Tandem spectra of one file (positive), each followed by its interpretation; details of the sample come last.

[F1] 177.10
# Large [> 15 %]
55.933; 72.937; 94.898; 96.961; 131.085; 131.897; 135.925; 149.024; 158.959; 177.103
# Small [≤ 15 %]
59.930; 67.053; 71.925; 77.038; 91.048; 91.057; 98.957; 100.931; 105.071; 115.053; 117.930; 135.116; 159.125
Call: Likely inorganic or metal-containing ion. This scan alone may not settle the call. Confidence 0.78. RT = 721 s

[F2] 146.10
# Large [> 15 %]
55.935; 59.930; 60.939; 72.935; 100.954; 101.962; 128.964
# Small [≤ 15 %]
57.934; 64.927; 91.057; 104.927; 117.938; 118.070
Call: Likely inorganic or metal-containing ion. Confidence 0.80. RT = 742 s

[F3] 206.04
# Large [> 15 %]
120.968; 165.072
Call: Likely inorganic or metal-containing ion. This scan alone may not settle the call. Confidence 0.78. RT = 728 s

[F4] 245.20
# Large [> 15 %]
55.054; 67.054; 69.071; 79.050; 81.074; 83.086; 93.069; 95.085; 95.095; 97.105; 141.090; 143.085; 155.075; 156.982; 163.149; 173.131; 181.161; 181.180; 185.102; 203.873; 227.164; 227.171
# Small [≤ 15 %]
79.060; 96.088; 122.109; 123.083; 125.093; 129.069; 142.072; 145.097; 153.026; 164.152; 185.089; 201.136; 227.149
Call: Formula: undetermined. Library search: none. RT = 732 s

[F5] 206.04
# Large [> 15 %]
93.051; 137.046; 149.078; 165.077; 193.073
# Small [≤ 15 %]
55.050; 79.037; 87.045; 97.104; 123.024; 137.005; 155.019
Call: Likely inorganic or metal-containing ion. This scan alone may not settle the call. Confidence 0.78. RT = 730 s

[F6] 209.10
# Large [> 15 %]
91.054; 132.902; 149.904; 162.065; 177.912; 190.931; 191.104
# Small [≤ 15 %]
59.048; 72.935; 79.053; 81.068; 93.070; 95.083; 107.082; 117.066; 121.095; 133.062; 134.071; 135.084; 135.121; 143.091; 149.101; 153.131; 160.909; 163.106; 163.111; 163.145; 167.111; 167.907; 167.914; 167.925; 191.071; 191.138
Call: Likely inorganic or metal-containing ion. This scan alone may not settle the call. Confidence 0.78. RT = 741 s

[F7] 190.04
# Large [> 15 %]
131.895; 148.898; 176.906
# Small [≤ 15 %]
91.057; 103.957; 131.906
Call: Likely inorganic or metal-containing ion. This scan alone may not settle the call. Confidence 0.78. RT = 747 s

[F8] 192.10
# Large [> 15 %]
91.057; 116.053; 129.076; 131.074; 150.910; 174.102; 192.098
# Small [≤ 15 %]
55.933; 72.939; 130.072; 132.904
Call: Likely inorganic or metal-containing ion. This scan alone may not settle the call. Confidence 0.78. RT = 745 s

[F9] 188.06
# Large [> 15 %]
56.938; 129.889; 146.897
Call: Likely inorganic or metal-containing ion. This scan alone may not settle the call. Confidence 0.78. RT = 739 s

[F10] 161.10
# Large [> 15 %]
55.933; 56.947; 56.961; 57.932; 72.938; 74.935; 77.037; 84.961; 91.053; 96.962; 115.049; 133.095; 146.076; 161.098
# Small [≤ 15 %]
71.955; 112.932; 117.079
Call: Likely inorganic or metal-containing ion. This scan alone may not settle the call. Confidence 0.78. RT = 735 s

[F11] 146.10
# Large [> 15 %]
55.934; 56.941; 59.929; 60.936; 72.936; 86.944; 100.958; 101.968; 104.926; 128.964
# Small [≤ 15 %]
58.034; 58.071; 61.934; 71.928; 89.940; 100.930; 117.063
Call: Likely inorganic or metal-containing ion. Confidence 0.80. RT = 721 s

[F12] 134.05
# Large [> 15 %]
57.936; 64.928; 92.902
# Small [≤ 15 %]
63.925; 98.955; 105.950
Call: Likely inorganic or metal-containing ion. Confidence 0.80. RT = 723 s

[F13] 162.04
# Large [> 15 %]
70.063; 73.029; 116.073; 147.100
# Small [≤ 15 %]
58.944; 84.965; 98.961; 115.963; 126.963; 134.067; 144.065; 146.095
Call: Formula: undetermined. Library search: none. RT = 730 s

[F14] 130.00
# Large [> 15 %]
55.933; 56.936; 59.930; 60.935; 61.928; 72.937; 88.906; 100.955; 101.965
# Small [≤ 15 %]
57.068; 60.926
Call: Likely inorganic or metal-containing ion. Confidence 0.80. RT = 722 s

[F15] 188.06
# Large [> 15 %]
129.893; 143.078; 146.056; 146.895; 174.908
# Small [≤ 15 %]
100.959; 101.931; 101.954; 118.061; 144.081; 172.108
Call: Likely inorganic or metal-containing ion. This scan alone may not settle the call. Confidence 0.78. RT = 716 s

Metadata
Species: Mus musculus
Acquired on: ABI Sciex 5600 TripleTOF
Sample metadata: genotype: wild type; material: serum; treatment: untreated control; chromatography: Reversed phase; ACQUITY UPLC BEH C18 (100 x 2.1mm,1.7um)
Study: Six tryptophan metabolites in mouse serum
